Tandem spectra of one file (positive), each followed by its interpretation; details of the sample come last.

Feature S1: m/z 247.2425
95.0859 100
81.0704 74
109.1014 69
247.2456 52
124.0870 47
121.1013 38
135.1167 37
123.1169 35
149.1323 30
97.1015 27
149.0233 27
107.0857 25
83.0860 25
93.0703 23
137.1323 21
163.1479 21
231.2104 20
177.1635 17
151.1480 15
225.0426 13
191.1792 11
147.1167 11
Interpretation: Precursor loses C4H8 to 191.1792. Formula candidates: C18H31+, score 0.61. If C18H31+: main product ions: 231.2104 C17H27+, 191.1792 C14H23+, 177.1635 C13H21+, 163.1479 C12H19+, 151.1480 C11H19+, 149.1323 C11H17+, 147.1167 C11H15+, 137.1323 C10H17+, 135.1167 C10H15+, 121.1013 C9H13+, 109.1014 C8H13+, 107.0857 C8H11+, 97.1015 C7H13+, 95.0859 C7H11+, 93.0703 C7H9+, 83.0860 C6H11+, 81.0704 C6H9+. tR 450 s.

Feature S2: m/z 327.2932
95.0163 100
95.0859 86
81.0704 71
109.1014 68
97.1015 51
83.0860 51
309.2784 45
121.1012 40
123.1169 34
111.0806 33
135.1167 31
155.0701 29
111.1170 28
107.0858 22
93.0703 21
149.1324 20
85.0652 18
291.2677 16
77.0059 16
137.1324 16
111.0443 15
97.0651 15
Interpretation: Small ions: 121.1012 C9H13+, 111.1170 C8H15+, 111.0806 C7H11O+, 111.0443 C6H7O2+, 109.1014 C8H13+, 107.0858 C8H11+, 97.1015 C7H13+, 97.0651 C6H9O+, 95.0859 C7H11+, 93.0703 C7H9+, 85.0652 C5H9O+, 83.0860 C6H11+, 81.0704 C6H9+. tR 451 s.

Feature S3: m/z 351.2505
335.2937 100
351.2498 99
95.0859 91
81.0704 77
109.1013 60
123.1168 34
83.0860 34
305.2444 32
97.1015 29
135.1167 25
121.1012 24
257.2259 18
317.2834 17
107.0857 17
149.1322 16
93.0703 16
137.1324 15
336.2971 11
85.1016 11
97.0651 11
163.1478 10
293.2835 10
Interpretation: Ion C19H36NaO4+, likely [M+Na]+ of C19H36O4; structure open. (p = 0.83). tR 454 s.
Assigned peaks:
351.2498: precursor
305.2444: C18H34NaO2+ loss of CH2O2
257.2259: C19H29+ loss of H7NaO4
163.1478: C12H19+
149.1322: C11H17+
137.1324: C10H17+
135.1167: C10H15+
121.1012: C9H13+
109.1013: C8H13+
107.0857: C8H11+
97.1015: C7H13+
97.0651: C6H9O+
95.0859: C7H11+
93.0703: C7H9+
85.1016: C6H13+
83.0860: C6H11+
81.0704: C6H9+

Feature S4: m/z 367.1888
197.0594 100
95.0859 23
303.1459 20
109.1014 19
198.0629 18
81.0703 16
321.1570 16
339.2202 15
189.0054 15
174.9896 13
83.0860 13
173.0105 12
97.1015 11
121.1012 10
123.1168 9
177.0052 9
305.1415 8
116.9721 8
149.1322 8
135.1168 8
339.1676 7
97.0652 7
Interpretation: Small ions: 149.1322 C11H17+, 135.1168 C10H15+, 121.1012 C9H13+, 109.1014 C8H13+, 97.1015 C7H13+, 97.0652 C6H9O+, 95.0859 C7H11+, 83.0860 C6H11+, 81.0703 C6H9+. tR 454 s.

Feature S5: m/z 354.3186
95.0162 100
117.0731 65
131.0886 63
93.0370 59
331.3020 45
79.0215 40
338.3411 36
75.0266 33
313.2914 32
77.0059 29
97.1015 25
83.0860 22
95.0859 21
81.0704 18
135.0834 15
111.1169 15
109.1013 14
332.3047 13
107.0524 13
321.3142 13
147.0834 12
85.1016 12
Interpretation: Small ions: 111.1169 C8H15+, 109.1013 C8H13+, 97.1015 C7H13+, 95.0859 C7H11+, 85.1016 C6H13+, 83.0860 C6H11+, 81.0704 C6H9+. tR 455 s.

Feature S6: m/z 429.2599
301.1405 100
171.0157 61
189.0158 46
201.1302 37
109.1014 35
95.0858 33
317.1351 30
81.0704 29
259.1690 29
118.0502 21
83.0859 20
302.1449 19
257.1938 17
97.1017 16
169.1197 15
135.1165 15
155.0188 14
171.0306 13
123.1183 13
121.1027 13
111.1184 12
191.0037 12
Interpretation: Small ions: 135.1165 C10H15+, 118.0502 C4H8NO3+, 109.1014 C8H13+, 97.1017 C7H13+, 95.0858 C7H11+, 83.0859 C6H11+, 81.0704 C6H9+. tR 455 s.

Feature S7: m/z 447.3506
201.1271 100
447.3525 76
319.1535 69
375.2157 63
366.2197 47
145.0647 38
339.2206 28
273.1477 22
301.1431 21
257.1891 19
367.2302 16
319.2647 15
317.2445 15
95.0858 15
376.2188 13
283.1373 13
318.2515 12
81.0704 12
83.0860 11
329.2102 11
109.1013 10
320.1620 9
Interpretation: Small ions: 109.1013 C8H13+, 95.0858 C7H11+, 83.0860 C6H11+, 81.0704 C6H9+. tR 456 s.

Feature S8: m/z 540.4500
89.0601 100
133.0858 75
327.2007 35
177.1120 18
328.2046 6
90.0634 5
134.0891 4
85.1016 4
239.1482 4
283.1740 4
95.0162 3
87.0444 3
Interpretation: Small ions: 133.0858 C6H13O3+, 89.0601 C4H9O2+. tR 458 s.

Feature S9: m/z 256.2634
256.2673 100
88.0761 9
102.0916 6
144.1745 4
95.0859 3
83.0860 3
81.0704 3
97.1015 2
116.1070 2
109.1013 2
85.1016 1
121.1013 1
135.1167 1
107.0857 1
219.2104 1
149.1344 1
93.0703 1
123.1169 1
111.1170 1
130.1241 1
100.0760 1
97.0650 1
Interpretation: Formula candidates: C16H34NO+, score 0.88. If right, neutral C16H33NO, [M+H]+. If C16H34NO+: fragments: 144.1745 C9H22N+, 135.1167 C10H15+, 121.1013 C9H13+, 116.1070 C6H14NO+, 111.1170 C8H15+, 109.1013 C8H13+, 107.0857 C8H11+, 102.0916 C5H12NO+, 100.0760 C5H10NO+, 97.1015 C7H13+, 97.0650 C6H9O+, 95.0859 C7H11+, 93.0703 C7H9+, 88.0761 C4H10NO+, 85.1016 C6H13+, 83.0860 C6H11+, 81.0704 C6H9+. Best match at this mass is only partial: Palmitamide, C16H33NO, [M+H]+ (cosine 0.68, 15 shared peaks). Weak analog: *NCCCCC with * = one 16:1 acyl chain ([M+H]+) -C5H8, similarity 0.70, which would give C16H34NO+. tR 459 s.

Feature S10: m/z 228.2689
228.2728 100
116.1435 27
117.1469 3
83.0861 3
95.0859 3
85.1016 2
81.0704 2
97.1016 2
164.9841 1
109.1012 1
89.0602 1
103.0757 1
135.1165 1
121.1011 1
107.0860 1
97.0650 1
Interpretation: Formula candidates: C15H34N+, score 0.56. If right, neutral C15H33N, [M+H]+. If C15H34N+: fragments: 116.1435 C7H18N+, 97.1016 C7H13+, 85.1016 C6H13+, 83.0861 C6H11+. tR 459 s.

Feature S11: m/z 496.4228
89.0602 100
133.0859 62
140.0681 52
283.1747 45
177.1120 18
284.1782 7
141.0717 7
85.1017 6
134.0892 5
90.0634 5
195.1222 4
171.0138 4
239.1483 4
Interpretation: Ion C26H58NO7+, likely [M+NH4]+ of C26H54O7; structure open. (p = 0.88). tR 460 s.
Assigned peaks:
283.1747: C12H27O7+
195.1222: C8H19O5+
85.1017: C6H13+
Ranked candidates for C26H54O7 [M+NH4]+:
3,6,9,12,15,18-Hexaoxadotriacontan-1-ol, CCCCCCCCCCCCCCOCCOCCOCCOCCOCCOCCO (0.30)
CCCCCCCCCCCCC(C)OCCOCCOCCOCCOCCOCCO (in silico) (0.07)
none of these (0.63)

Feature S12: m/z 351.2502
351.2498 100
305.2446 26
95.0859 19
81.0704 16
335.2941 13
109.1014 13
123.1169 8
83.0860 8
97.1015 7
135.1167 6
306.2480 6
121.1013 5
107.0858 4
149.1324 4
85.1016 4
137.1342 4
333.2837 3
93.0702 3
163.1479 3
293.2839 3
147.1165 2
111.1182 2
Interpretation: Ion C19H36NaO4+, likely [M+Na]+ of C19H36O4; structure open. (p = 0.82). tR 460 s.
Assigned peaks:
351.2498: precursor
305.2446: C18H34NaO2+ loss of CH2O2
163.1479: C12H19+
149.1324: C11H17+
147.1165: C11H15+
135.1167: C10H15+
121.1013: C9H13+
109.1014: C8H13+
107.0858: C8H11+
97.1015: C7H13+
95.0859: C7H11+
93.0702: C7H9+
85.1016: C6H13+
83.0860: C6H11+
81.0704: C6H9+

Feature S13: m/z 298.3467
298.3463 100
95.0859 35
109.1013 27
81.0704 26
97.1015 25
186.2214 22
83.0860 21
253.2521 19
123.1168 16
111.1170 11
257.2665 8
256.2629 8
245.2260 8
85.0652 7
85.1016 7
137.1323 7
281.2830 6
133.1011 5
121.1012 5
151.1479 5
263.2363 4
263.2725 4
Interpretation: Ion formula probably C20H44N+. tR 460 s.

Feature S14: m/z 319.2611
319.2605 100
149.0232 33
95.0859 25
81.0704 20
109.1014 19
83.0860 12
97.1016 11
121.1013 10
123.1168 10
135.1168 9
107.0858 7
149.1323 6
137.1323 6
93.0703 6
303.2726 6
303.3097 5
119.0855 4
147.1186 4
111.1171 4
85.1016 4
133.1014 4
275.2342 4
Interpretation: Ion formula probably C19H36NaO2+. (p = 0.81). tR 462 s.
Assigned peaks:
319.2605: precursor
275.2342: C17H32NaO+ loss of C2H4O
149.1323: C11H17+
137.1323: C10H17+
135.1168: C10H15+
133.1014: C10H13+
121.1013: C9H13+
119.0855: C9H11+
111.1171: C8H15+
109.1014: C8H13+
107.0858: C8H11+
97.1016: C7H13+
95.0859: C7H11+
93.0703: C7H9+
85.1016: C6H13+
83.0860: C6H11+
81.0704: C6H9+

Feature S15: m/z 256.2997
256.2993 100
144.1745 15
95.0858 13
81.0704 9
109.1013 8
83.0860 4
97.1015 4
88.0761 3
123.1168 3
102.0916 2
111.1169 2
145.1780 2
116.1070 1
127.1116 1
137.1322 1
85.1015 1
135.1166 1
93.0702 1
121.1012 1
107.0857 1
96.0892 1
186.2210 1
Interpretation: The ion is C17H38N+. This scan alone may not settle the call. tR 464 s.

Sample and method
Acquired on: Q Exactive
Preparation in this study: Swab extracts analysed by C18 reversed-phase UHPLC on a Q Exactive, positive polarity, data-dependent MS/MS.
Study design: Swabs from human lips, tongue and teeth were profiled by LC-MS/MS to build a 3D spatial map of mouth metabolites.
Method: C18 RP-UHPLC, Q Exactive, positive mode
Run type: standard
Data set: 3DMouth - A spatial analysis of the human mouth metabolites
